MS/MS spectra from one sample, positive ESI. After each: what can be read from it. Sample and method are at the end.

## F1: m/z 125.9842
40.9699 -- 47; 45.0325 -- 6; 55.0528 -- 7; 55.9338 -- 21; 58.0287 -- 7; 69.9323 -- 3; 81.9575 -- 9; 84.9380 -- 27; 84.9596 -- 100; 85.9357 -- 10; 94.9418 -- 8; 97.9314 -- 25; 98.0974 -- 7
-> Reads as inorganic or metal-containing ion. Estimated probability 0.80.

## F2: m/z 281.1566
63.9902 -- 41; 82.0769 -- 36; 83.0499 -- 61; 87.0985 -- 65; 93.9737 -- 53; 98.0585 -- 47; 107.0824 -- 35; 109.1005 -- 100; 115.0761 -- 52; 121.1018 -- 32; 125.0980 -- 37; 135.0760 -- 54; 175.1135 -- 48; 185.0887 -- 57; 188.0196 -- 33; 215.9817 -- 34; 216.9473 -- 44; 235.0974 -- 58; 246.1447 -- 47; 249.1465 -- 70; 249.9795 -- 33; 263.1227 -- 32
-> By mass alone: 121.1018 C9H13+, 109.1005 C8H13+.

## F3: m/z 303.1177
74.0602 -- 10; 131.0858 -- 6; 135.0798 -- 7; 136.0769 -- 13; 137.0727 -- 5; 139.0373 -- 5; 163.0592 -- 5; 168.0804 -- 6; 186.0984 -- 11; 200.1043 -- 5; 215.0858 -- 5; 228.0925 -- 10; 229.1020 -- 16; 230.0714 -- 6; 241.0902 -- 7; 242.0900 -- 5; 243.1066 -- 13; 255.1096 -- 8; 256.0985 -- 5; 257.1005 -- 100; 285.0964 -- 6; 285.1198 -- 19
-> By mass alone: 131.0858 C10H11+, 74.0602 C3H8NO+. Tentative formulas, best first: C12H19N2O7+ 0.20.

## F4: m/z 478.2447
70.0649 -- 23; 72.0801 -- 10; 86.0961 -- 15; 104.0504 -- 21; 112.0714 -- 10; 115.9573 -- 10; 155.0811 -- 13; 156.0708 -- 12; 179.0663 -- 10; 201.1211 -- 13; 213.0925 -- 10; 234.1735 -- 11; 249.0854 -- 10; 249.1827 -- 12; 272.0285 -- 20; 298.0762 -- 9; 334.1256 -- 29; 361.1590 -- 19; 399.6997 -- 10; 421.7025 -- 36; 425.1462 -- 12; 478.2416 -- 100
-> By mass alone: 86.0961 C5H12N+, 72.0801 C4H10N+, 70.0649 C4H8N+. Possible markers: 86.0961 (leucine or isoleucine immonium), 70.0649 (proline immonium).

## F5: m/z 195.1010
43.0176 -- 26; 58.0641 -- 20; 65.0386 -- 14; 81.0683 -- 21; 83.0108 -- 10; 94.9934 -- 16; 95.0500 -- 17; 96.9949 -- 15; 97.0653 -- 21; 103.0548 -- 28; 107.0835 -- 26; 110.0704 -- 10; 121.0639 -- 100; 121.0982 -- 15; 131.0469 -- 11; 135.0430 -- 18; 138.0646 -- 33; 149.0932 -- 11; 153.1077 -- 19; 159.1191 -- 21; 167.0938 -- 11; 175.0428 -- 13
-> Likely formula C11H14O3 ([M+H]+, ion C11H15O3+).

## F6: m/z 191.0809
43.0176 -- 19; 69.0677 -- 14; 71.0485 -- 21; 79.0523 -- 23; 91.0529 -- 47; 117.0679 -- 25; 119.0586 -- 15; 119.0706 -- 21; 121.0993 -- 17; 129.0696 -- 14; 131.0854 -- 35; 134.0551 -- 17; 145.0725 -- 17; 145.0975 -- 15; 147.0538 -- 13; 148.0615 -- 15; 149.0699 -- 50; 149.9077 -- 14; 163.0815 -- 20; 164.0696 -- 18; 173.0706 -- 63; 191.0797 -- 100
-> Neutral losses: H2O to 173.0706, HCN to 164.0696, C2H2O to 149.0699. By mass alone: 129.0696 C10H9+, 119.0706 C5H11O3+, 43.0176 C2H3O+.

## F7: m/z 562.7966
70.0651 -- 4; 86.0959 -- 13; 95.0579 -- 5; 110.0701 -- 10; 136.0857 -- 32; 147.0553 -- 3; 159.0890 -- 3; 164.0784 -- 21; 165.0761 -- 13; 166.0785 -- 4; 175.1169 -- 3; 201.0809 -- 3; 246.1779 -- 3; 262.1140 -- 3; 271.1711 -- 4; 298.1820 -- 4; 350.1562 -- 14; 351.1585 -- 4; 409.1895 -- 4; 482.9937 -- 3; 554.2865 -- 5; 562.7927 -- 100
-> By mass alone: 86.0959 C5H12N+, 70.0651 C4H8N+. Possible markers: 86.0959 (leucine or isoleucine immonium).

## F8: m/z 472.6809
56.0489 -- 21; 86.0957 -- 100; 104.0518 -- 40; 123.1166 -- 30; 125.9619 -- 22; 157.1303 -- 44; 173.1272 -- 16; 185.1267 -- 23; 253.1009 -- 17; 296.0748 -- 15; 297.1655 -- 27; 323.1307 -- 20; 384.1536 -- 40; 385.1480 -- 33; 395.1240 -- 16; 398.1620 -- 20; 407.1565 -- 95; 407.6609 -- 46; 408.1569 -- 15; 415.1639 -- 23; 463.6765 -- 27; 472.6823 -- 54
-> By mass alone: 123.1166 C9H15+, 86.0957 C5H12N+, 56.0489 C3H6N+. Possible markers: 86.0957 (leucine or isoleucine immonium).

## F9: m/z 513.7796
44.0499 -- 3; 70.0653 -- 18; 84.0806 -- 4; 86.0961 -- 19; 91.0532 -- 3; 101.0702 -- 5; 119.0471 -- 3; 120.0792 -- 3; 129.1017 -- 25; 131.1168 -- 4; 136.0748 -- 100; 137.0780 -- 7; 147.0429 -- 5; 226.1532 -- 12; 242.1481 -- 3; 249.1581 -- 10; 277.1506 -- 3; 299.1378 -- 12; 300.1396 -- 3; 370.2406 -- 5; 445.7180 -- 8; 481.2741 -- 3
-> By mass alone: 101.0702 C4H9N2O+, 86.0961 C5H12N+, 70.0653 C4H8N+. Possible markers: 86.0961 (leucine or isoleucine immonium), 70.0653 (proline immonium).

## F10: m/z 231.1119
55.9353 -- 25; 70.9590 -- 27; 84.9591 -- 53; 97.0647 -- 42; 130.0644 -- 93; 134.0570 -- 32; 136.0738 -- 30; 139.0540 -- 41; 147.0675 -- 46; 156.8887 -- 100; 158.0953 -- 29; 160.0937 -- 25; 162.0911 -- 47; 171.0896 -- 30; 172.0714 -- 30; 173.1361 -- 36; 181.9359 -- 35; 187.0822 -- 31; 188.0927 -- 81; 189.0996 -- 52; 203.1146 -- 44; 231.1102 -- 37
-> Ion formula probably C13H15N2O2+. Some main peaks are unassigned, so the spectrum may be mixed.

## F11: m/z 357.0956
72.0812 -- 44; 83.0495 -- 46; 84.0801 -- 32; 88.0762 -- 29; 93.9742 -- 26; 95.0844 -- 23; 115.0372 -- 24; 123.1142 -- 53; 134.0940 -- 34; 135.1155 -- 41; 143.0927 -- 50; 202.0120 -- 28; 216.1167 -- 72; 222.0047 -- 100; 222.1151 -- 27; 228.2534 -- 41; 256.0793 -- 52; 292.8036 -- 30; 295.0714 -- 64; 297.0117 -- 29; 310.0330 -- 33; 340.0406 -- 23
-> By mass alone: 88.0762 C4H10NO+, 84.0801 C5H10N+, 83.0495 C5H7O+, 72.0812 C4H10N+. Possible markers: 84.0801 (lysine or pipecolate immonium).

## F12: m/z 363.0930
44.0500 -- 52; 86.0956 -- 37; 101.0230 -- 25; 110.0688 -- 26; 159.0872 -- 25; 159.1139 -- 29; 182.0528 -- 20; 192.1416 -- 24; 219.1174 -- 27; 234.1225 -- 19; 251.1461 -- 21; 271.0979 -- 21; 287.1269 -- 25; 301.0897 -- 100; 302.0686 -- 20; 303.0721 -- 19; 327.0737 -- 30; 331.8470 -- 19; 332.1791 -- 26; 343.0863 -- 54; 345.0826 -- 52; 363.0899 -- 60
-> Neutral losses: H2O to 345.0826, HF to 343.0863, 2 H2O to 327.0737, C2H4O2 to 303.0721. By mass alone: 101.0230 C4H5O3+, 86.0956 C5H12N+, 44.0500 C2H6N+. Possible markers: 86.0956 (leucine or isoleucine immonium).

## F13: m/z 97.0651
40.9876 -- 53; 41.0380 -- 92 C3H5+ (C3H4O lost); 43.0183 -- 90 C2H3O+ (C4H6 lost); 51.0220 -- 50 C4H3+ (C2H6O lost); 55.0164 -- 5; 55.0547 -- 38 C4H7+ (C2H2O lost); 55.9454 -- 100; 56.9392 -- 8; 57.0336 -- 35 C3H5O+ (C3H4 lost); 57.0484 -- 6; 68.9826 -- 30; 77.0389 -- 7; 79.0289 -- 18; 79.0531 -- 14
-> Likely formula C6H8O ([M+H]+, ion C6H9O+). Estimated probability 0.75.

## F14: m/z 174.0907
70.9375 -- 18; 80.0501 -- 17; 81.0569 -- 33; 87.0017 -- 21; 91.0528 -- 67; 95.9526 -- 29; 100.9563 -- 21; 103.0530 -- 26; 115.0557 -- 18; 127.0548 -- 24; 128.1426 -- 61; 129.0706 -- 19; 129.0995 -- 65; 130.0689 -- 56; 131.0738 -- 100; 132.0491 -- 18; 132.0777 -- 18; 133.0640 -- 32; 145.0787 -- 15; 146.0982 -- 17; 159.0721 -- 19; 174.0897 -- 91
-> Ion formula probably C11H12NO+.

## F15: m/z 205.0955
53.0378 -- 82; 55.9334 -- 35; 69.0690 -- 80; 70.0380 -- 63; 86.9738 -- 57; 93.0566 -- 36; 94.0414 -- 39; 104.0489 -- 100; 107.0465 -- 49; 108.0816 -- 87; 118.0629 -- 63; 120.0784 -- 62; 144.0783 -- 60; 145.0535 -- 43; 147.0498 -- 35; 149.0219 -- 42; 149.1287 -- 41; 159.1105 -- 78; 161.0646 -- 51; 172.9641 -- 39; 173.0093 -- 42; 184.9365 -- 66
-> By mass alone: 104.0489 C7H6N+, 69.0690 C5H9+, 53.0378 C4H5+.

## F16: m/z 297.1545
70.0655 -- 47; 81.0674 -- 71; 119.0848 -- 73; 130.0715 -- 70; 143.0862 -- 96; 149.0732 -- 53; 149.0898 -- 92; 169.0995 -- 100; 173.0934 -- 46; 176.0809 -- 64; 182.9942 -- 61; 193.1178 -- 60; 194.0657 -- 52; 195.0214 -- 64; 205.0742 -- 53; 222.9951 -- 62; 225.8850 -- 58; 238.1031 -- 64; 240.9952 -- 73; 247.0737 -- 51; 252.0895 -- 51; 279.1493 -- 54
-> By mass alone: 70.0655 C4H8N+. Possible markers: 70.0655 (proline immonium).

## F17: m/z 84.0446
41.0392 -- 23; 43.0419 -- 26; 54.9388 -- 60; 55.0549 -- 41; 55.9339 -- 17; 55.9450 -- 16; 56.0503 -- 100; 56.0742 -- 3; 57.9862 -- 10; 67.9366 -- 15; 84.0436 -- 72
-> Neutral losses: CO to 56.0503, HNCO to 41.0392. By mass alone: 56.0503 C3H6N+, 41.0392 C3H5+.

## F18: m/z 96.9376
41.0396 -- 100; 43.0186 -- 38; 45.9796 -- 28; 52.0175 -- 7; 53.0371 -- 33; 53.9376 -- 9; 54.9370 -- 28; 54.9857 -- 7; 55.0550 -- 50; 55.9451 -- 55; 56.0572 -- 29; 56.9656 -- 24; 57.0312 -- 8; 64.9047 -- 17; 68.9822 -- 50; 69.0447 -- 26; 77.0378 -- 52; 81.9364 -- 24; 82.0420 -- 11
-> Reads as inorganic or metal-containing ion. A better scan would help confirm this. Estimated probability 0.78.

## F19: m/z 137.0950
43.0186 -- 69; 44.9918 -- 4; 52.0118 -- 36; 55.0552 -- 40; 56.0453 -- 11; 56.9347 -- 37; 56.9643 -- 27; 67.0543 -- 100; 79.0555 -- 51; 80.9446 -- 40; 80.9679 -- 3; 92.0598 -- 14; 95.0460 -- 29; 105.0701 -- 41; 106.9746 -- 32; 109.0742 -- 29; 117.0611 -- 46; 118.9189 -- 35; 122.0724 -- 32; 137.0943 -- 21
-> Ion formula probably C9H13O+. The call may need more than this one scan.

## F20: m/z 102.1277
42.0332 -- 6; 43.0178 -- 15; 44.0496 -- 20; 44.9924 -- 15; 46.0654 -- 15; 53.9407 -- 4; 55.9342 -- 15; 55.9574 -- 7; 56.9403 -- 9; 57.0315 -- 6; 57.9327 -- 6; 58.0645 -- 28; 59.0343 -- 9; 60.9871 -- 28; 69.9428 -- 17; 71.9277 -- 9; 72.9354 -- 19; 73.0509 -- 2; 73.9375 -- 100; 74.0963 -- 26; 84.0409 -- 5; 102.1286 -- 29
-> Likely formula C6H15N ([M+H]+, ion C6H16N+). Some main peaks are unassigned, so the spectrum may be mixed.

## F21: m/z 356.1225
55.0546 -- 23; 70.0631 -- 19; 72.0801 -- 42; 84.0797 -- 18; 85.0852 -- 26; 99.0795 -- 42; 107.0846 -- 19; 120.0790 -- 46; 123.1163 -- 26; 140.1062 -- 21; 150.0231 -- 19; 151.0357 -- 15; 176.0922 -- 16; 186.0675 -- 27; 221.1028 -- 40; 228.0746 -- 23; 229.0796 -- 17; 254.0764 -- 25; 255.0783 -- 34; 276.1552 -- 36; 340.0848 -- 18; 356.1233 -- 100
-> By mass alone: 123.1163 C9H15+, 107.0846 C8H11+, 72.0801 C4H10N+, 55.0546 C4H7+.

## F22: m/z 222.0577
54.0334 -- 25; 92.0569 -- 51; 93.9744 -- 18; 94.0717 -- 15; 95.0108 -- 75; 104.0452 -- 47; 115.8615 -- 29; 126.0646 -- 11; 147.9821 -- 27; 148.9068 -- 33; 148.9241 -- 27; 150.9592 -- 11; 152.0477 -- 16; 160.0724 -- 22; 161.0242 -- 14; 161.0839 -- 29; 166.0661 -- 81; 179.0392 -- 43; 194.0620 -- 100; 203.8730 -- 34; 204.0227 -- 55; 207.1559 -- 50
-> Neutral losses: CO to 194.0620. By mass alone: 54.0334 C3H4N+.

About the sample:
Source: Homo sapiens
Instrument: 6545 Q-TOF LC/MS
Study: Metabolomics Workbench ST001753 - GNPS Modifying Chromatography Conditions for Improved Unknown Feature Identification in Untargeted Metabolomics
